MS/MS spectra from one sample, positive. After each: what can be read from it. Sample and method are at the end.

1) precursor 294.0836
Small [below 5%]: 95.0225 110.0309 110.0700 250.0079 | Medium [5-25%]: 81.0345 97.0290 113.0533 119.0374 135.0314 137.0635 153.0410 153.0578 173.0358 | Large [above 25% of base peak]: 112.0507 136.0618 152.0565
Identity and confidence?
Fragments with one fitting formula: 97.0290 C5H5O2+. Elutes at 2.9 min.

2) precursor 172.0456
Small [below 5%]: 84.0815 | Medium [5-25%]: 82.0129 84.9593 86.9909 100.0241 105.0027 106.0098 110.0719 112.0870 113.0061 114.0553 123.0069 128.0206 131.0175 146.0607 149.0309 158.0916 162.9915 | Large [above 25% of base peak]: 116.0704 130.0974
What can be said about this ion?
No confident match or formula. Elutes at 0.9 min.

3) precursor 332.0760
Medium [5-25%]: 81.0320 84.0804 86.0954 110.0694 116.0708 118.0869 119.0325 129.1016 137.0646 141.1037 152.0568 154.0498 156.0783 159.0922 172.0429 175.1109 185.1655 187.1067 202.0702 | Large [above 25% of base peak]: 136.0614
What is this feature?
Likely Deoxyadenosine monophosphate, Nc1ncnc2c1ncn2C1CC(O)C(COP(=O)(O)O)O1 (C10H14N5O6P, [M+H]+). Elutes at 3.0 min.
Annotated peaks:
- 84.0804 = C5H10N+
- 86.0954 = C5H12N+
- 116.0708 = C5H10NO2+
- 118.0869 = C5H12NO2+
- 129.1016 = C6H13N2O+
- 136.0614 = C5H6N5+ protonated adenine
- 152.0568 = C5H6N5O+
- 154.0498 = C7H8NO3+
- 187.1067 = C8H15N2O3+
Structure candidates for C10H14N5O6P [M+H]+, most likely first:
- Deoxyadenosine monophosphate, Nc1ncnc2c1ncn2C1CC(O)C(COP(=O)(O)O)O1, p=78%
- Nc1ncc2ncn(C3CC(O)C(COP(=O)(O)O)O3)c2n1, p=5%
- Nc1ncnc2c1ncn2C1CC(OP(=O)(O)O)C(CO)O1, p=3%
- other, p=14%

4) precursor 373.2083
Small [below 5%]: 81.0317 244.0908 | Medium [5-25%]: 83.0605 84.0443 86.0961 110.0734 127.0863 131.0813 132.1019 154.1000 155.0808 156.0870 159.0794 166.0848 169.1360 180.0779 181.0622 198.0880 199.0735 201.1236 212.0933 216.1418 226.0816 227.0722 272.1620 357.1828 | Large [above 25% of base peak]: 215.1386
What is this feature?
Best ion formula, uncertain: C16H29N4O6+. Elutes at 2.9 min.
Annotated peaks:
- 83.0605 = C4H7N2+
- 84.0443 = C4H6NO+
- 86.0961 = C5H12N+
- 127.0863 = C6H11N2O+
- 131.0813 = C5H11N2O2+
- 132.1019 = C6H14NO2+
- 155.0808 = C7H11N2O2+
- 159.0794 = C11H11O+
- 181.0622 = C11H7N3+•
- 198.0880 = C8H12N3O3+
- 201.1236 = C9H17N2O3+
- 215.1386 = C10H19N2O3+
- 226.0816 = C9H12N3O4+

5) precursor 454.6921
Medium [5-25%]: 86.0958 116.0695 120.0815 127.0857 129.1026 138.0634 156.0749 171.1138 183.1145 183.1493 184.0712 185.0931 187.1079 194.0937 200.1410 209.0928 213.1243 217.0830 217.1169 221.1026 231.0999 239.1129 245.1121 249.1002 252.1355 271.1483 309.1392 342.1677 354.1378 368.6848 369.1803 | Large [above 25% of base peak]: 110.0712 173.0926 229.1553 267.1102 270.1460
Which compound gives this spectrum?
Fragments with one fitting formula: 129.1026 C6H13N2O+, 120.0815 C8H10N+, 86.0958 C5H12N+. Elutes at 3.4 min.

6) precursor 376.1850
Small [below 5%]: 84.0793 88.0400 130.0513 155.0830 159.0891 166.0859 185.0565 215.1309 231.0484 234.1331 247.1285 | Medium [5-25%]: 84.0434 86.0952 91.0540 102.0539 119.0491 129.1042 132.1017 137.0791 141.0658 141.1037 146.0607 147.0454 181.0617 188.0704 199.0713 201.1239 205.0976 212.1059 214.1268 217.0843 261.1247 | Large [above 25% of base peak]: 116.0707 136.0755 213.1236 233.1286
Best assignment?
[M+H]+ of C19H25N3O5; a weak lead is Tyr-Pro-Pro, NC(Cc1ccc(O)cc1)C(=O)N1CCCC1C(=O)N1CCCC1C(=O)O or something close to it. Elutes at 3.3 min.
Annotated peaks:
- 84.0434 = C4H6NO+
- 91.0540 = C7H7+
- 102.0539 = C4H8NO2+
- 116.0707 = C5H10NO2+
- 119.0491 = C8H7O+
- 132.1017 = C6H14NO2+
- 136.0755 = C8H10NO+
- 141.0658 = C6H9N2O2+
- 146.0607 = C9H8NO+
- 185.0565 = C7H9N2O4+
- 188.0704 = C11H10NO2+
- 199.0713 = C8H11N2O4+
- 201.1239 = C9H17N2O3+
- 205.0976 = C11H13N2O2+
- 212.1059 = C14H14NO+
- 213.1236 = C10H17N2O3+
- 233.1286 = C13H17N2O2+
- 247.1285 = C10H19N2O5+
Structure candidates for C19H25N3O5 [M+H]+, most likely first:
- Tyr-Pro-Pro, NC(Cc1ccc(O)cc1)C(=O)N1CCCC1C(=O)N1CCCC1C(=O)O, p=59%
- other, p=41%

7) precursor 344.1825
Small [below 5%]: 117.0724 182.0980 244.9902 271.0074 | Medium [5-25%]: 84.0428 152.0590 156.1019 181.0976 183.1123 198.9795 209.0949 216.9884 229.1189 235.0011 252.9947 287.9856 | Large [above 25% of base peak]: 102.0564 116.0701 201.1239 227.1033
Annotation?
[M+H]+ of C15H25N3O6; a weak lead is Glu-Val-Pro, CC(C)C(NC(=O)C(N)CCC(=O)O)C(=O)N1CCCC1C(=O)O or something close to it. Elutes at 2.1 min.
Annotated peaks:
- 116.0701 = C5H10NO2+
- 156.1019 = C8H14NO2+
- 181.0976 = C9H13N2O2+
- 183.1123 = C9H15N2O2+
- 201.1239 = C9H17N2O3+
- 227.1033 = C10H15N2O4+
- 229.1189 = C10H17N2O4+
Structure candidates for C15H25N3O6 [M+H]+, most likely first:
- Glu-Val-Pro, CC(C)C(NC(=O)C(N)CCC(=O)O)C(=O)N1CCCC1C(=O)O, p=54%
- other, p=46%

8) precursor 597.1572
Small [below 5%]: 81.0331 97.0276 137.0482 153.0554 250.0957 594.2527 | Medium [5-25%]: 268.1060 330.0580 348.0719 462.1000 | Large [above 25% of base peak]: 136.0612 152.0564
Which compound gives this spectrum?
C20H26N10O10P+; most likely C20H25N10O10P as [M+H]+. No structure assigned. Elutes at 2.5 min.
Annotated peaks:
- 81.0331 = C5H5O+
- 152.0564 = C5H6N5O+
- 153.0554 = C8H9O3+
Structure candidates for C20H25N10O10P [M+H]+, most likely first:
- Nc1nc2c(ncn2C2OC(CO)C(O)C2P(=O)(O)OCC2OC(n3cnc4c(N)ncnc43)C(O)C2O)c(=O)[nH]1, p=6%
- Nc1nc2c(ncn2C2OC(CO)CC2OP(=O)(O)OCC2OC(n3cnc4c(N)ncnc43)C(O)C2O)c(=O)[nH]1, p=6%
- COC1OC(n2cnc3c(N)ncnc32)C(O)C1OP(=O)(O)OCC1OC(n2cnc3c(N)ncnc32)C(O)C1O, p=6%
- Nc1ncnc2c1ncn2C1OC(COP(=O)(O)OC2C(CO)OC(n3cnc4c(N)ncnc43)C2O)C(O)C1O, p=6%
- other, p=76%

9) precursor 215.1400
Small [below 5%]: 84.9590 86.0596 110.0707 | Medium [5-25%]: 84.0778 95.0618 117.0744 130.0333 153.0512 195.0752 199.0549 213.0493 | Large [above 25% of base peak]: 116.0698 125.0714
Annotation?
Best ion formula, uncertain: C10H19N2O3+. The call may need more than this one scan. Elutes at 1.5 min.
Annotated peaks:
- 86.0596 = C4H8NO+
- 116.0698 = C5H10NO2+ (C5H9NO lost)
- 125.0714 = C6H9N2O+ (C4H10O2 lost)
Structure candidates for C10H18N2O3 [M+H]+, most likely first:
- Valylproline, CC(C)C(N)C(=O)N1CCCC1C(=O)O, p=18%
- other, p=82%

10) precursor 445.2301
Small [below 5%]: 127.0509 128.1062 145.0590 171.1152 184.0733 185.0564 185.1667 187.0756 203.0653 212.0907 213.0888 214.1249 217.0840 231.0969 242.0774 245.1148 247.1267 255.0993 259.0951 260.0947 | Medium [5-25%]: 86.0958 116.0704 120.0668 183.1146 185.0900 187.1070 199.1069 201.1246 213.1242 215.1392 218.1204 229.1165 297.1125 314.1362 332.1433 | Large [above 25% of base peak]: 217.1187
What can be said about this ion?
Best ion formula, uncertain: C19H33N4O8+. Elutes at 2.9 min.
Annotated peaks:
- 86.0958 = C5H12N+
- 116.0704 = C5H10NO2+
- 185.0564 = C7H9N2O4+
- 187.0756 = C12H11O2+
- 187.1070 = C8H15N2O3+
- 199.1069 = C9H15N2O3+
- 201.1246 = C12H15N3+•
- 203.0653 = C7H11N2O5+
- 213.1242 = C10H17N2O3+
- 215.1392 = C10H19N2O3+
- 217.1187 = C9H17N2O4+
- 242.0774 = C9H12N3O5+
- 332.1433 = C13H22N3O7+
Structure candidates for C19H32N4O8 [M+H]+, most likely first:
- CCC(C)C(N)C(=O)NC(CC(=O)O)C(=O)N1CCCC1C(=O)NC(C(=O)O)C(C)O (in silico), p=5%
- CC(C)CC(N)C(=O)NC(CC(=O)O)C(=O)N1CCCC1C(=O)NC(C(=O)O)C(C)O (in silico), p=5%
- other, p=90%

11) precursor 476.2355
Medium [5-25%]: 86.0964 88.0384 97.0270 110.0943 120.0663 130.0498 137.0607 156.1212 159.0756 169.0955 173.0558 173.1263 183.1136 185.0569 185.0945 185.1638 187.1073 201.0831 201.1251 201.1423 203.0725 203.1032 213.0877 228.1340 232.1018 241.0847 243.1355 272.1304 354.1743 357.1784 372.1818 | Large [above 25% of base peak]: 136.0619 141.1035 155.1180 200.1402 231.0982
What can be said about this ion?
Fragments with one fitting formula: 159.0756 C6H11N2O3+, 155.1180 C8H15N2O+, 130.0498 C5H8NO3+, 120.0663 C4H10NO3+, 88.0384 C3H6NO2+, 86.0964 C5H12N+. Possible markers: 86.0964 (leucine or isoleucine immonium). Elutes at 3.0 min.

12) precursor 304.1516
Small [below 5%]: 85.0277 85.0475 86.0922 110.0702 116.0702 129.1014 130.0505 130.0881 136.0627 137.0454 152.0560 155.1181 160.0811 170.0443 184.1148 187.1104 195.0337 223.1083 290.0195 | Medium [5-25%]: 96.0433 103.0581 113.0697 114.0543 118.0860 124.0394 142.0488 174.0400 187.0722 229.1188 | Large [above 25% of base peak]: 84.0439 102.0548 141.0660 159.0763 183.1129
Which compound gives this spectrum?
[M+H]+ of C12H21N3O6; a weak lead is Gly-Glu-Val, CC(C)C(NC(=O)C(CCC(=O)O)NC(=O)CN)C(=O)O or something close to it. Elutes at 1.3 min.
Annotated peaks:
- 84.0439 = C4H6NO+
- 85.0277 = C4H5O2+
- 96.0433 = C5H6NO+
- 102.0548 = C4H8NO2+
- 114.0543 = C5H8NO2+
- 118.0860 = C5H12NO2+
- 124.0394 = C6H6NO2+
- 129.1014 = C6H13N2O+
- 141.0660 = C6H9N2O2+
- 142.0488 = C6H8NO3+
- 159.0763 = C6H11N2O3+
- 174.0400 = C6H8NO5+
- 183.1129 = C9H15N2O2+
- 187.0722 = C7H11N2O4+
- 229.1188 = C10H17N2O4+ (C2H5NO2 lost)
Structure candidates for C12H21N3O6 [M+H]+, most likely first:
- Gly-Glu-Val, CC(C)C(NC(=O)C(CCC(=O)O)NC(=O)CN)C(=O)O, p=50%
- other, p=50%

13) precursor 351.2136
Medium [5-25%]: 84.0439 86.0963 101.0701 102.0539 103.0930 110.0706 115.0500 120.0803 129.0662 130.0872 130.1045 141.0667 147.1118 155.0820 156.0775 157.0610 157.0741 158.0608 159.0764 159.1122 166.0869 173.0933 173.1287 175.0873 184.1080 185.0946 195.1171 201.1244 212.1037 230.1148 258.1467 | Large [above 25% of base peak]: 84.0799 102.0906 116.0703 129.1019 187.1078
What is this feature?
Fragments with one fitting formula: 147.1118 C6H15N2O2+, 120.0803 C8H10N+, 116.0703 C5H10NO2+, 115.0500 C4H7N2O2+, 110.0706 C5H8N3+, 102.0539 C4H8NO2+, 101.0701 C4H9N2O+, 86.0963 C5H12N+, 84.0799 C5H10N+, 84.0439 C4H6NO+. Possible markers: 120.0803 (phenylalanine immonium), 110.0706 (histidine immonium), 86.0963 (leucine or isoleucine immonium). Tentative formulas, best first: C15H31N2O7+ 0.18. Elutes at 3.4 min.

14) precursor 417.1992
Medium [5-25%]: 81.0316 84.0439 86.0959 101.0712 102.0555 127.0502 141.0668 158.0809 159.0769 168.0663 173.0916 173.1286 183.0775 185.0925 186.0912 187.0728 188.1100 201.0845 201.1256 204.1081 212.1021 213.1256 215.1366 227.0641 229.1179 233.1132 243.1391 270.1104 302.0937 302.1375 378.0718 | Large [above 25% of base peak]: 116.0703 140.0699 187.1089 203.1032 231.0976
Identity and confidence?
Fragments with one fitting formula: 173.0916 C7H13N2O3+, 168.0663 C8H10NO3+, 116.0703 C5H10NO2+, 102.0555 C4H8NO2+, 101.0712 C4H9N2O+, 86.0959 C5H12N+, 84.0439 C4H6NO+. Elutes at 1.8 min.

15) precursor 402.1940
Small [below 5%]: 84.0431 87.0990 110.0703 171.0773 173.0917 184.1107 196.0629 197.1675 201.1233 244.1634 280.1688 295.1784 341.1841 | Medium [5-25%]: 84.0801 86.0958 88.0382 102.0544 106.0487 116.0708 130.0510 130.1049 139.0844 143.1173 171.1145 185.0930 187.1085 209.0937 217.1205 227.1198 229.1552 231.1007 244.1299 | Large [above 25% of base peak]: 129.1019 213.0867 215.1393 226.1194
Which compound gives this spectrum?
Fragments with one fitting formula: 116.0708 C5H10NO2+, 102.0544 C4H8NO2+, 88.0382 C3H6NO2+, 86.0958 C5H12N+, 84.0801 C5H10N+. Possible markers: 86.0958 (leucine or isoleucine immonium). Elutes at 3.5 min.

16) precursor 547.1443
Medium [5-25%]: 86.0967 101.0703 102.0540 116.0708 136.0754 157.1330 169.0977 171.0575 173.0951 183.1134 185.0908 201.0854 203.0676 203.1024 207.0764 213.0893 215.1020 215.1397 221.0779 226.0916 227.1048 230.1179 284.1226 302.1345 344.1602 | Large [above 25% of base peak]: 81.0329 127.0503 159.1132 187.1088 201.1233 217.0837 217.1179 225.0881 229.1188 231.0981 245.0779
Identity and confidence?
[M+H]+ of C20H27N4O12P; a weak lead is Cc1cn(C2CC(O)C(COP(=O)(O)OC3CC(n4cc(C)c(=O)[nH]c4=O)OC3CO)O2)c(=O)[nH]c1=O or something close to it. Elutes at 3.4 min.
Annotated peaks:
- 81.0329 = C5H5O+
- 86.0967 = C5H12N+
- 101.0703 = C4H9N2O+
- 102.0540 = C4H8NO2+
- 116.0708 = C5H10NO2+
- 127.0503 = C5H7N2O2+
- 136.0754 = C8H10NO+
- 157.1330 = C8H17N2O+
- 159.1132 = C7H15N2O2+
- 185.0908 = C8H13N2O3+
- 201.1233 = C9H17N2O3+
- 203.0676 = C5H16O6P+
- 203.1024 = C8H15N2O4+
- 207.0764 = C10H11N2O3+
- 215.1020 = C9H15N2O4+
- 215.1397 = C10H19N2O3+
- 217.1179 = C9H17N2O4+
- 221.0779 = C7H13N2O6+
- 225.0881 = C8H18O5P+
- 230.1179 = C14H16NO2+
- 284.1226 = C12H18N3O5+
Structure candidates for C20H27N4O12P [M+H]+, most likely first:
- Cc1cn(C2CC(O)C(COP(=O)(O)OC3CC(n4cc(C)c(=O)[nH]c4=O)OC3CO)O2)c(=O)[nH]c1=O, p=40%
- Cc1cn(C2CC(O)C(COP(=O)(O)OCC3OC(n4cc(C)c(=O)[nH]c4=O)CC3O)O2)c(=O)[nH]c1=O, p=16%
- Cc1cn(C2CC(OP(=O)(O)OC3CC(n4cc(C)c(=O)[nH]c4=O)OC3CO)C(CO)O2)c(=O)[nH]c1=O, p=8%
- Cc1cn(C2CC(OP(=O)(O)OCC3(CO)Cc4c(C)c(=O)[nH]c(=O)n4CO3)C(CO)O2)c(=O)[nH]c1=O, p=3%
- other, p=33%

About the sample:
Sample origin: Kyphosus hawaiiensis
Acquired on: maXis
Preparation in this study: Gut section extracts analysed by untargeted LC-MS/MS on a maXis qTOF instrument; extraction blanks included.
Material: gut (foregut or midgut)
Setting: farmed
Treatment: Gracilaria diet
Data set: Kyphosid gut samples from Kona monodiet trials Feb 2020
